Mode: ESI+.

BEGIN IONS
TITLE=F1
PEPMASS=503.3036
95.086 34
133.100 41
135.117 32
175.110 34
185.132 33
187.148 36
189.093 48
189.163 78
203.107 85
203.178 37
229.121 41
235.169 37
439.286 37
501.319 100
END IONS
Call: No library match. Formula: undetermined. Losses from the precursor: CH2O2 + H2O to 439.286. Small ions: 95.086 C7H11+. It comes off at 4.9 min.

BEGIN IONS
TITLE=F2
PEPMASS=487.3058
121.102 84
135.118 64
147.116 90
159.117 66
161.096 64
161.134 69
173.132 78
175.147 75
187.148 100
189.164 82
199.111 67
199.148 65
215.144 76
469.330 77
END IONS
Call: Tentative composition C29H43O6+. Confidence 0.58. It comes off at 4.9 min.
Assigned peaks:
m/z 215.144 C15H19O+
m/z 199.148 C15H19+
m/z 199.111 C14H15O+
m/z 189.164 C14H21+
m/z 187.148 C14H19+
m/z 175.147 C13H19+
m/z 173.132 C13H17+
m/z 161.096 C11H13O+
m/z 159.117 C12H15+
m/z 147.116 C11H15+

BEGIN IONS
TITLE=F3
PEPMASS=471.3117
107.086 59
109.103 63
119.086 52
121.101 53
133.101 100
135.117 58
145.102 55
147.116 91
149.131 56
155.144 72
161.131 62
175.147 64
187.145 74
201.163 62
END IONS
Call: Ion formula C29H43O5+; adduct and structure open. A better scan would help confirm this. Confidence 0.96. It comes off at 5.2 min.
Assigned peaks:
m/z 201.163 C15H21+
m/z 175.147 C13H19+
m/z 161.131 C12H17+
m/z 155.144 C10H19O+
m/z 147.116 C11H15+
m/z 119.086 C9H11+
m/z 107.086 C8H11+

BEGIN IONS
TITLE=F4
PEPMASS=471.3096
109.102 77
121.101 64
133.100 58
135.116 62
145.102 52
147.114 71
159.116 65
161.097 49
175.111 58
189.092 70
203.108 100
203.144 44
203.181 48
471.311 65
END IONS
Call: Tentative composition C29H43O5+. Confidence 0.71. It comes off at 5.1 min.
Assigned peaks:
m/z 471.311 C29H43O5+ precursor
m/z 203.144 C14H19O+
m/z 189.092 C12H13O2+
m/z 175.111 C12H15O+
m/z 109.102 C8H13+

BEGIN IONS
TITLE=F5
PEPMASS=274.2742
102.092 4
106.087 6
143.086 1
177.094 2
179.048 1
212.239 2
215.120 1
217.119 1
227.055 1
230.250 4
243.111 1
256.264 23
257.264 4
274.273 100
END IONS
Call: Ion formula C16H36NO2+; adduct and structure open. A better scan would help confirm this. Confidence 0.97. It comes off at 4.9 min.
Candidates, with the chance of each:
Palmitic acid, CCCCCCCCCCCCCCCC(=O)O as [M+NH4]+ (0.23)
Lauryldiethanolamine, CCCCCCCCCCCCN(CCO)CCO as [M+H]+ (0.08)
something else (0.69)
Assigned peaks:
m/z 274.273 C16H36NO2+ precursor
m/z 256.264 C16H34NO+
m/z 106.087 C4H12NO2+
m/z 102.092 C5H12NO+

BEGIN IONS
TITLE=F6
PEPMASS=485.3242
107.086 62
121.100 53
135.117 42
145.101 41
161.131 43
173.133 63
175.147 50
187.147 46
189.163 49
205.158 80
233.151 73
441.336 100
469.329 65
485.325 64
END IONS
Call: Ion formula C30H45O5+; adduct and structure open. A better scan would help confirm this. Confidence 0.95. It comes off at 5.1 min.
Assigned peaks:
m/z 485.325 C30H45O5+ precursor
m/z 441.336 C29H45O3+
m/z 205.158 C14H21O+
m/z 189.163 C14H21+
m/z 187.147 C14H19+
m/z 173.133 C13H17+
m/z 161.131 C12H17+
m/z 107.086 C8H11+

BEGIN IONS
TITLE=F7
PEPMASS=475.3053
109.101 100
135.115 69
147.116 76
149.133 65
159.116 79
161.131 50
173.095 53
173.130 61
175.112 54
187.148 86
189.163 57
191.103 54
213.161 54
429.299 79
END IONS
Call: Likely formula C28H42O6 ([M+H]+, ion C28H43O6+). It comes off at 5.0 min.

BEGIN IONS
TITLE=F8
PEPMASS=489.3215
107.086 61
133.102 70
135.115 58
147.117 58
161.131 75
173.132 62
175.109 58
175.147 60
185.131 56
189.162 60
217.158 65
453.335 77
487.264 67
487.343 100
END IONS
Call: Tentative composition C29H45O6+. It comes off at 4.7 min.

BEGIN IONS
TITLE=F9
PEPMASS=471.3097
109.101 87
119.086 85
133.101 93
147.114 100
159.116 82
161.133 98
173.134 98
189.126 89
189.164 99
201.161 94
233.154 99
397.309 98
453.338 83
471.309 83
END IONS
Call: Tentative composition C29H43O5+. Confidence 0.55. It comes off at 5.1 min.
Assigned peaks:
m/z 471.309 C29H43O5+ precursor
m/z 397.309 C27H41O2+
m/z 233.154 C15H21O2+
m/z 189.164 C14H21+
m/z 189.126 C13H17O+
m/z 161.133 C12H17+
m/z 159.116 C12H15+
m/z 119.086 C9H11+
m/z 109.101 C8H13+

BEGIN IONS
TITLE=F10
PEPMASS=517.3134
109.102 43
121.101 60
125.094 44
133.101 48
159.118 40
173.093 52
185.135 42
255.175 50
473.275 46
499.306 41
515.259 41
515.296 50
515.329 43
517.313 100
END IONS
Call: Ion formula C30H45O7+; adduct and structure open. A better scan would help confirm this. It comes off at 4.8 min.

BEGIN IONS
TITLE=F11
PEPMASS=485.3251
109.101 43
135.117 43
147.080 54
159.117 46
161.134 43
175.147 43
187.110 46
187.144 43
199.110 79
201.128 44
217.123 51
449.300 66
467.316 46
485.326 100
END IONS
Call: Likely formula C30H44O5 ([M+H]+, ion C30H45O5+). Confidence 0.75. It comes off at 5.0 min.
Assigned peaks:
m/z 485.326 C30H45O5+ precursor
m/z 467.316 C30H43O4+
m/z 217.123 C14H17O2+
m/z 201.128 C14H17O+
m/z 175.147 C13H19+
m/z 159.117 C12H15+
m/z 147.080 C10H11O+
m/z 109.101 C8H13+

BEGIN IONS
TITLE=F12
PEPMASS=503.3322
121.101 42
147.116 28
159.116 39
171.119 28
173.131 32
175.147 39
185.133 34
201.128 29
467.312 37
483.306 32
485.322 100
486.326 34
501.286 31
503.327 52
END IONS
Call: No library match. Formula candidates: C28H48NaO6+ (score 0.13, explains 81%). Losses from the precursor: H2O to 485.322, 2 H2O to 467.312. Small ions: 159.116 C12H15+, 147.116 C11H15+. It comes off at 5.0 min.

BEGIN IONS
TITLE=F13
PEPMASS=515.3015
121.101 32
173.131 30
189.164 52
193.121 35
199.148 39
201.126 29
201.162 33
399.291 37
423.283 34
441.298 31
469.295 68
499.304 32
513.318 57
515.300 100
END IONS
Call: Tentative composition C30H43O7+. It comes off at 5.4 min.

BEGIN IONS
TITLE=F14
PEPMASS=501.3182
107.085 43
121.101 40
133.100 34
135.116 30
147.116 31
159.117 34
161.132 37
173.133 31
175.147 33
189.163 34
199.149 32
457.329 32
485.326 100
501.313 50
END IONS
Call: Likely formula C30H44O6 ([M+H]+, ion C30H45O6+). A better scan would help confirm this. Confidence 0.75. It comes off at 4.8 min.
Assigned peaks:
m/z 457.329 C29H45O4+
m/z 189.163 C14H21+
m/z 175.147 C13H19+
m/z 173.133 C13H17+
m/z 161.132 C12H17+
m/z 159.117 C12H15+
m/z 147.116 C11H15+
m/z 107.085 C8H11+

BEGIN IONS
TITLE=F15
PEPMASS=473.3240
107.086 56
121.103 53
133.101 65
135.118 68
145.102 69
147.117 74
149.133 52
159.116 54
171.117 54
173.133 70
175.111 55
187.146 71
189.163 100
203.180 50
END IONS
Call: Ion formula C29H45O5+; adduct and structure open. A better scan would help confirm this. Confidence 0.96. It comes off at 4.9 min.
Assigned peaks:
m/z 203.180 C15H23+
m/z 189.163 C14H21+
m/z 175.111 C12H15O+
m/z 173.133 C13H17+
m/z 171.117 C13H15+
m/z 159.116 C12H15+
m/z 149.133 C11H17+
m/z 147.117 C11H15+
m/z 107.086 C8H11+

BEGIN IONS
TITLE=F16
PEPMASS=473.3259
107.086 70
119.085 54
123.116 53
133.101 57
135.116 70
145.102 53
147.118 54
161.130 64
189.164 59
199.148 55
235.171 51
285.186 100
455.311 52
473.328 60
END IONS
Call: Ion formula C29H45O5+; adduct and structure open. Confidence 0.99. It comes off at 4.9 min.
Assigned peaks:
m/z 473.328 C29H45O5+ precursor
m/z 199.148 C15H19+
m/z 189.164 C14H21+
m/z 123.116 C9H15+
m/z 119.085 C9H11+
m/z 107.086 C8H11+

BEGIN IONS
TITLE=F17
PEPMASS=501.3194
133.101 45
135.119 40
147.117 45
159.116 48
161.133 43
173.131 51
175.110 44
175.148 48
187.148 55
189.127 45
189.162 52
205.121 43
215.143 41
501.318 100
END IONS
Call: Likely formula C30H44O6 ([M+H]+, ion C30H45O6+). Confidence 0.88. It comes off at 4.8 min.
Assigned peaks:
m/z 501.318 C30H45O6+ precursor
m/z 215.143 C15H19O+
m/z 205.121 C13H17O2+
m/z 189.127 C13H17O+
m/z 187.148 C14H19+
m/z 175.148 C13H19+
m/z 173.131 C13H17+
m/z 161.133 C12H17+
m/z 159.116 C12H15+
m/z 147.117 C11H15+

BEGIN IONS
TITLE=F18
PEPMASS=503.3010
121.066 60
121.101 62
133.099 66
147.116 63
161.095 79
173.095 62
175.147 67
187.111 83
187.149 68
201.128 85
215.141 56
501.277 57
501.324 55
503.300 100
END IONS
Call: Tentative composition C29H43O7+. It comes off at 4.7 min.

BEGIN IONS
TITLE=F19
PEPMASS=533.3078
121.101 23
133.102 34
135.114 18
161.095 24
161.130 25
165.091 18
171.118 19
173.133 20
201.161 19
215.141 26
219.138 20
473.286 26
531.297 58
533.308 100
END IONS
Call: Tentative composition C28H46NaO8+. Confidence 0.82. It comes off at 4.9 min.
Assigned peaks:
m/z 533.308 C28H46NaO8+ precursor
m/z 473.286 C26H42NaO6+
m/z 219.138 C14H19O2+
m/z 215.141 C13H20NaO+
m/z 165.091 C10H13O2+

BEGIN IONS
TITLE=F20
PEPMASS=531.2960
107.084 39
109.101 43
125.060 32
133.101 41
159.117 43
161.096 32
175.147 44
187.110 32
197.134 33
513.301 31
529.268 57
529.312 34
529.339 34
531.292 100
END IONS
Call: Ion formula C30H43O8+; adduct and structure open. A better scan would help confirm this. It comes off at 4.8 min.

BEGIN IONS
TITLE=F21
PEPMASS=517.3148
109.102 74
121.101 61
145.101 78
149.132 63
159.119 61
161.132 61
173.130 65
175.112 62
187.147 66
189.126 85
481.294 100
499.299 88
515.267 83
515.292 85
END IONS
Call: Ion formula C30H45O7+; adduct and structure open. It comes off at 4.7 min.

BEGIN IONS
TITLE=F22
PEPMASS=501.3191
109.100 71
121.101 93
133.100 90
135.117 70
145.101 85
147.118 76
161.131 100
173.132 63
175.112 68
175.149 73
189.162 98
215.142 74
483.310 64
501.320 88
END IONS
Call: Tentative composition C30H45O6+. Confidence 0.57. It comes off at 5.0 min.
Candidates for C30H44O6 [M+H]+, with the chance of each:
C=C(C)C1CCC2(C(=O)O)CCC3(C(=O)O)C(CCC4C5(C)CCC(=O)C(C)(C)C5C(O)CC43C)C12 (0.20)
something else (0.80)
Assigned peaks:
m/z 501.320 C30H45O6+ precursor
m/z 483.310 C30H43O5+
m/z 215.142 C15H19O+
m/z 175.149 C13H19+
m/z 175.112 C12H15O+
m/z 173.132 C13H17+
m/z 147.118 C11H15+
m/z 109.100 C8H13+

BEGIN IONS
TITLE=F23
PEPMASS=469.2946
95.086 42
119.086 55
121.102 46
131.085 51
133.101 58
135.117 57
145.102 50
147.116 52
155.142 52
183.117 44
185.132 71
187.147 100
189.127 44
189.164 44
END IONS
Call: Tentative composition C29H41O5+. It comes off at 4.8 min.

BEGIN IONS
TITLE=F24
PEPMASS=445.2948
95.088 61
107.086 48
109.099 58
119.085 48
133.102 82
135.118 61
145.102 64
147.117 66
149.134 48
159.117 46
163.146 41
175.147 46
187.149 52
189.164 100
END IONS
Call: Ion formula C27H41O5+; adduct and structure open. It comes off at 5.1 min.

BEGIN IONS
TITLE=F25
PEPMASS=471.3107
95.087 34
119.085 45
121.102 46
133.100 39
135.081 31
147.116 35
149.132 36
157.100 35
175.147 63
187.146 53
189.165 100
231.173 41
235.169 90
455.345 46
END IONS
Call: Tentative composition C29H43O5+. Confidence 0.63. It comes off at 5.3 min.
Assigned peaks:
m/z 235.169 C15H23O2+
m/z 231.173 C16H23O+
m/z 175.147 C13H19+
m/z 157.100 C12H13+
m/z 149.132 C11H17+
m/z 147.116 C11H15+
m/z 135.081 C9H11O+
m/z 119.085 C9H11+

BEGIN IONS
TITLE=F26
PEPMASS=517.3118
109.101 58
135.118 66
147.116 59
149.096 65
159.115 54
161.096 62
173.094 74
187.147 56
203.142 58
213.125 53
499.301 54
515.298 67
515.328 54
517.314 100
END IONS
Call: Tentative composition C28H46NaO7+. A better scan would help confirm this. Confidence 0.80. It comes off at 4.8 min.
Assigned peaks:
m/z 517.314 C28H46NaO7+ precursor
m/z 499.301 C28H44NaO6+
m/z 213.125 C13H18NaO+
m/z 203.142 C14H19O+
m/z 187.147 C14H19+
m/z 173.094 C10H14NaO+
m/z 161.096 C11H13O+
m/z 149.096 C10H13O+
m/z 109.101 C8H13+

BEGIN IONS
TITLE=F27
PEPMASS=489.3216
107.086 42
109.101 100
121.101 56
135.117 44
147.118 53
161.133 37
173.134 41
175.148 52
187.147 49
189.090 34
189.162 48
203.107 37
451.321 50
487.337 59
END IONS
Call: Tentative composition C29H45O6+. A better scan would help confirm this. Confidence 0.87. It comes off at 5.2 min.
Assigned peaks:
m/z 203.107 C13H15O2+
m/z 189.090 C12H13O2+
m/z 187.147 C14H19+
m/z 175.148 C13H19+
m/z 161.133 C12H17+
m/z 109.101 C8H13+

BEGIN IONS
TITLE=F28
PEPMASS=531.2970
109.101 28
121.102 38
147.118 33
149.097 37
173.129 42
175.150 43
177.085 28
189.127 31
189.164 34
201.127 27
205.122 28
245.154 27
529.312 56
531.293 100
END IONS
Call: Ion formula C30H43O8+; adduct and structure open. A better scan would help confirm this. It comes off at 5.1 min.

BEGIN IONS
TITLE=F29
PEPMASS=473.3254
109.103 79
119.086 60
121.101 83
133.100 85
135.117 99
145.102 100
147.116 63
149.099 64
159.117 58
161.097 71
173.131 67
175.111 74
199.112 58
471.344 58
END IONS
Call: Tentative composition C29H45O5+. It comes off at 5.0 min.

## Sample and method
Sample origin: Atta texana
Instrument: maXis
Study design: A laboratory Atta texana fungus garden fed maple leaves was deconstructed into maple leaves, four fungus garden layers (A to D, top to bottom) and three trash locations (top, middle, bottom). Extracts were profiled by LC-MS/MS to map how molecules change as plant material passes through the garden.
Setting: fungus garden layer D
Method: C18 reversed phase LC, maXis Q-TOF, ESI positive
Material: fungus garden
Extract: dichloromethane-methanol (2:1)
Project: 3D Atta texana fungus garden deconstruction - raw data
Keywords: Atta texana, Fungus-growing Atta texana
